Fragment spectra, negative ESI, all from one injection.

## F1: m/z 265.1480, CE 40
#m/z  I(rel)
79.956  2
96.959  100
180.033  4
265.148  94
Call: The ion is C12H25O4S-. A better scan would help confirm this. Retention 12.3 min.

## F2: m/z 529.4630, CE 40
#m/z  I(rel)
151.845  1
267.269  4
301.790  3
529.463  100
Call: Best ion formula, uncertain: C35H61O3-. A better scan would help confirm this. Retention 12.3 min.

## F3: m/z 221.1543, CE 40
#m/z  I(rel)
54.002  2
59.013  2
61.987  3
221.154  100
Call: The ion is C14H21O2-. May be an in-source fragment. Retention 12.3 min.

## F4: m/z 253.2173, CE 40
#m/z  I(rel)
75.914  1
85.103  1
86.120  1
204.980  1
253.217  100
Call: Best ion formula, uncertain: C16H29O2-. A better scan would help confirm this. Retention 12.3 min.

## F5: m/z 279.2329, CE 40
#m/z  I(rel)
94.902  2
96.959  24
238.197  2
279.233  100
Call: The ion is C18H31O2-. A better scan would help confirm this. Retention 12.3 min.

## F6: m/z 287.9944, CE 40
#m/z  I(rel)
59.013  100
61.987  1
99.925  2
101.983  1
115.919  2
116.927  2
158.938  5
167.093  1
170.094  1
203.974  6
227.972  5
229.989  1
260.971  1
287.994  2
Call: Ranked ion formulas (unconfirmed): C8H6N3O7S- (score 0.12, explains 61%); C8H8N3O5P2- (score 0.09, explains 65%). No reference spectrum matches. Retention 12.3 min.

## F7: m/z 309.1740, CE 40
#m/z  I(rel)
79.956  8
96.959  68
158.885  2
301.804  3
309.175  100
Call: The ion is C14H29O5S-. A better scan would help confirm this. Retention 12.3 min.

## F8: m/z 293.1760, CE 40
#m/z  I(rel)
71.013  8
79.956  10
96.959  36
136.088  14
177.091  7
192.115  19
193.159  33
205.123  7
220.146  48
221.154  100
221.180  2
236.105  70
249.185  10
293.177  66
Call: Precursor loses CO2 to 249.185. Ranked ion formulas (unconfirmed): C17H25O4- (score 0.68, explains 37%). Assuming C17H25O4-: fragment formulas: 249.185 C16H25O2-, 221.154 C14H21O2-, 205.123 C13H17O2-, 193.159 C13H21O-, 177.091 C11H13O2-. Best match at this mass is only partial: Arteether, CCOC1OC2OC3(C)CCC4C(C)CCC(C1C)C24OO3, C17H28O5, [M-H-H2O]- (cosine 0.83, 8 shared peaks). Retention 12.3 min.

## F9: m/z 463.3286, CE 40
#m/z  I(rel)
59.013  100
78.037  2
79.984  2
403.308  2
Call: Best ion formula, uncertain: C24H47O8-. A better scan would help confirm this. Retention 12.3 min.

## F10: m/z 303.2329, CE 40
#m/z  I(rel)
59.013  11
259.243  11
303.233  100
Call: The ion is C20H31O2-. A better scan would help confirm this. Retention 12.3 min.

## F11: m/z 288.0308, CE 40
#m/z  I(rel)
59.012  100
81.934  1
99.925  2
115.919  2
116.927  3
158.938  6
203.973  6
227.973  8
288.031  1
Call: Ranked ion formulas (unconfirmed): C9H10N3O6S- (score 0.10, explains 66%). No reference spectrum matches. The spectrum may be mixed. Retention 12.3 min.

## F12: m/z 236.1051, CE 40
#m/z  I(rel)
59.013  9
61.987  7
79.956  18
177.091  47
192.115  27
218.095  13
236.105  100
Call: Precursor loses H2O to 218.095, CO2 to 192.115. No formula scored well. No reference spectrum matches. Retention 12.3 min.

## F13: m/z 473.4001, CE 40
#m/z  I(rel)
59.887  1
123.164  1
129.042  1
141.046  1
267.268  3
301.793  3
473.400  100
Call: Best ion formula, uncertain: C31H53O3-. A better scan would help confirm this. Retention 12.3 min.

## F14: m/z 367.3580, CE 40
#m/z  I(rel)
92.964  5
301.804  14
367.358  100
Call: Best ion formula, uncertain: C24H47O2-. A better scan would help confirm this. The spectrum may be mixed. Retention 12.3 min.

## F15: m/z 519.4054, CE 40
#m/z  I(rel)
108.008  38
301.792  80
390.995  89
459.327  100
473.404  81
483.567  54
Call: Best ion formula, uncertain: C32H55O5-. A better scan would help confirm this. Some main peaks are unassigned, so the spectrum may be mixed. Retention 12.3 min.

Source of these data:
Species: Homo sapiens
Acquired on: Thermo Q Exactive HF hybrid Orbitrap
Material: A549 cells
Time: 4 days
Treatment: mock infection (DMEM only)
Strain: A549
Study: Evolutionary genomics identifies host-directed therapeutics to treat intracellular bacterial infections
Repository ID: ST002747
